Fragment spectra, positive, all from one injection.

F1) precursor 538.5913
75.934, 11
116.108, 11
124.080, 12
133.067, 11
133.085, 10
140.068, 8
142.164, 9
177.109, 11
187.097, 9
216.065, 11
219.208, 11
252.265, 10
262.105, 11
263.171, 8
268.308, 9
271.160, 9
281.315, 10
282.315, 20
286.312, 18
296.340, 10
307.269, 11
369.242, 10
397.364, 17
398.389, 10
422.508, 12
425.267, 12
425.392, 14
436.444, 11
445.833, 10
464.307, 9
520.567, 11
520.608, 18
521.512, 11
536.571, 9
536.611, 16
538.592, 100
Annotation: Tentative composition C36H76NO+. Much of the strong signal is not assigned to this ion. tR 8.7 min.

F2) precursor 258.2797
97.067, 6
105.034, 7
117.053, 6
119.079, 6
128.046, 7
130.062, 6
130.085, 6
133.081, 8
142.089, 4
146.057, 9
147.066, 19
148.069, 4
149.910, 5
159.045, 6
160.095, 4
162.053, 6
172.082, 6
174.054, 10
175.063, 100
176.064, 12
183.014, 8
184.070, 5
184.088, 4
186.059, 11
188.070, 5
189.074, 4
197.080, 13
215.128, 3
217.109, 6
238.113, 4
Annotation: Tentative composition C16H36NO+. Much of the strong signal is not assigned to this ion. tR 8.8 min.

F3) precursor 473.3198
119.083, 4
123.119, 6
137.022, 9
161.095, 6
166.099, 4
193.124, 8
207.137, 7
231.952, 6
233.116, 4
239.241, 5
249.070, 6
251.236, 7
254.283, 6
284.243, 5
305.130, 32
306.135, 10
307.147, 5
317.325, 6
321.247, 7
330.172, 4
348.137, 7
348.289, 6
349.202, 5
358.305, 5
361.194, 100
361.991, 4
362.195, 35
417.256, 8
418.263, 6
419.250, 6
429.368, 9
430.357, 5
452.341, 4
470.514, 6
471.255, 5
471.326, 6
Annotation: Tentative composition C29H46O3P+. This scan alone may not settle the call. tR 8.9 min.
Annotated peaks: 305.130 C17H22O3P+; 307.147 C17H24O3P+; 361.194 C21H30O3P+; 417.256 C25H38O3P+ (C4H8 lost)
Structure candidates for C29H45O3P [M+H]+, most likely first: CC(C)(C)c1ccc(OP(C)(=O)Oc2ccc(C(C)(C)C)cc2C(C)(C)C)c(C(C)(C)C)c1 0.16; bis(2,4-ditert-butylphenyl) methyl phosphite, COP(Oc1ccc(C(C)(C)C)cc1C(C)(C)C)Oc1ccc(C(C)(C)C)cc1C(C)(C)C 0.09; Cc1cc(C(C)(C)C)c(OP(O)Oc2ccc(C(C)(C)C)cc2C(C)(C)C)c(C(C)(C)C)c1 0.07; something else 0.68

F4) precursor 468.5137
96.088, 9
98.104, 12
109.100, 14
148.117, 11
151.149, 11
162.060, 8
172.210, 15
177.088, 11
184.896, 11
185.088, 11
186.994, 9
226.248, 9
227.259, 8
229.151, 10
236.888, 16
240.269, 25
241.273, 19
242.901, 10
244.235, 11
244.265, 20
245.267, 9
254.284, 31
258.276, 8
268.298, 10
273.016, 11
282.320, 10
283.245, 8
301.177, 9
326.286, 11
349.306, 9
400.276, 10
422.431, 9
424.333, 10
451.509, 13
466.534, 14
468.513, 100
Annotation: Tentative composition C31H66NO+. tR 8.9 min.

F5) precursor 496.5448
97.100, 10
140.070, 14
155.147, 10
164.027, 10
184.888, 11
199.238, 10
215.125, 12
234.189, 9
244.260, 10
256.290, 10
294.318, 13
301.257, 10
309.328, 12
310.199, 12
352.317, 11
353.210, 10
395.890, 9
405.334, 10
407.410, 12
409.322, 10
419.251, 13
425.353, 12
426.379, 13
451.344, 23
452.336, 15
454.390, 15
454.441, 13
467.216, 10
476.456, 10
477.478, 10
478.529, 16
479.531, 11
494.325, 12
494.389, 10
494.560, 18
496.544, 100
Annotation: Tentative composition C33H70NO+. This scan alone may not settle the call. Much of the strong signal is not assigned to this ion. tR 9.3 min.

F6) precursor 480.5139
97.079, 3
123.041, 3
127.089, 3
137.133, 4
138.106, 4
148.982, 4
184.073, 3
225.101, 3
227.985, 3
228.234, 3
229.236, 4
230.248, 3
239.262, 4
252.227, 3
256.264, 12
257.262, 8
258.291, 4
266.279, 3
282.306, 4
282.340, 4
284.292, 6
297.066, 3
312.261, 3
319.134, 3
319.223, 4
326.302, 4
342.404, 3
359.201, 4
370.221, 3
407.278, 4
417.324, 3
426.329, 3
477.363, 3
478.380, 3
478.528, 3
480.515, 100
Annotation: Tentative composition C32H66NO+. tR 9.7 min.

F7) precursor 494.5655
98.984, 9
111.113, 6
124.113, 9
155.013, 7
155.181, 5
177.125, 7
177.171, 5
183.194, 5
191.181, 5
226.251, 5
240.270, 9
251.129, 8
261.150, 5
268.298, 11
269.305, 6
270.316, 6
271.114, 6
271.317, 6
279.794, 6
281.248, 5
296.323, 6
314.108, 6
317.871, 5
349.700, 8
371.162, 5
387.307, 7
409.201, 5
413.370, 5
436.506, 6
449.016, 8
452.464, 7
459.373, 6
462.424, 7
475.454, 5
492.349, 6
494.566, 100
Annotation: Tentative composition C34H72N+. tR 10.6 min.

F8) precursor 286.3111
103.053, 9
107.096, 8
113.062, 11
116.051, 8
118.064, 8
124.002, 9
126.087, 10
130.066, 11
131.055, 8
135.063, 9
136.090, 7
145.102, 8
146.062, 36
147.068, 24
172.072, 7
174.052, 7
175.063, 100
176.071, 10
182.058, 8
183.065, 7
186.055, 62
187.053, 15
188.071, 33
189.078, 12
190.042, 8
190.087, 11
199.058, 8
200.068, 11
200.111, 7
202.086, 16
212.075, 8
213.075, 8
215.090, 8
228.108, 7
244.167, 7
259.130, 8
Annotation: Tentative composition C18H40NO+. This scan alone may not settle the call. Much of the strong signal is not assigned to this ion. tR 10.9 min.

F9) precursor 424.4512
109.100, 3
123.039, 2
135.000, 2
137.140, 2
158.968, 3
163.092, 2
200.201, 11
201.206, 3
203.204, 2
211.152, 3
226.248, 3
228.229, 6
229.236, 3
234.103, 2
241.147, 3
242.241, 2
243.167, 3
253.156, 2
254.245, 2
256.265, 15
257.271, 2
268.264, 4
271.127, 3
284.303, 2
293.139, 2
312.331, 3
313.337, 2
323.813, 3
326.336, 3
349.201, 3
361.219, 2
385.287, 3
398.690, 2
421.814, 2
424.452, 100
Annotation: Tentative composition C28H58NO+. tR 11.0 min.

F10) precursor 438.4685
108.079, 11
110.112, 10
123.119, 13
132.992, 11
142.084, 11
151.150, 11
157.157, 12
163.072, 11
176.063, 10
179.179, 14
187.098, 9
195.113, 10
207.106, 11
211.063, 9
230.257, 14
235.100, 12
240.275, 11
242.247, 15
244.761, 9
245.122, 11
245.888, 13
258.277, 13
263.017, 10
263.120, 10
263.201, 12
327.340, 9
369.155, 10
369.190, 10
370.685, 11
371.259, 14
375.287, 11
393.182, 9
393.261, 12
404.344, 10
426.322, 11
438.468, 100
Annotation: Tentative composition C29H60NO+. This scan alone may not settle the call. Much of the strong signal is not assigned to this ion. tR 11.4 min.

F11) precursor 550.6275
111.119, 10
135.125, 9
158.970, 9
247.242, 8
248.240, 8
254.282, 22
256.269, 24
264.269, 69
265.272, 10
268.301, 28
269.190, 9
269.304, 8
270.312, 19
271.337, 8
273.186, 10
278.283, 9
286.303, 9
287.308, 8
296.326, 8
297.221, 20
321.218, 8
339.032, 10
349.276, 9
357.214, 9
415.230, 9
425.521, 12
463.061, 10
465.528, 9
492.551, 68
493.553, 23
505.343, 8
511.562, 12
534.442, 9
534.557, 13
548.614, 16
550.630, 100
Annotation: Tentative composition C38H80N+. tR 12.2 min.

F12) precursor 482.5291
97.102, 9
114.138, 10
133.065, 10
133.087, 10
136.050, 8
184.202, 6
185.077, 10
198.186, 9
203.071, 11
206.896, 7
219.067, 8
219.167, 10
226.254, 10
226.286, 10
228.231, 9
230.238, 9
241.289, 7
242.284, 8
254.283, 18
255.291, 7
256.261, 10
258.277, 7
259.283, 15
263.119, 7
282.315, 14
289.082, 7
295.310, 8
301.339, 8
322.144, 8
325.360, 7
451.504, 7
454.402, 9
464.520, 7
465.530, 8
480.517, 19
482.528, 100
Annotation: Ion formula C32H68NO+; adduct and structure open. This scan alone may not settle the call. tR 12.9 min.

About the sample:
Source given for the study: Pseudomonas aeruginosa group
MS platform: maXis
Material: sputum culture in artificial CF medium
Setting: pH 8
Health: cystic fibrosis
Dataset: WinCF pH Experiments
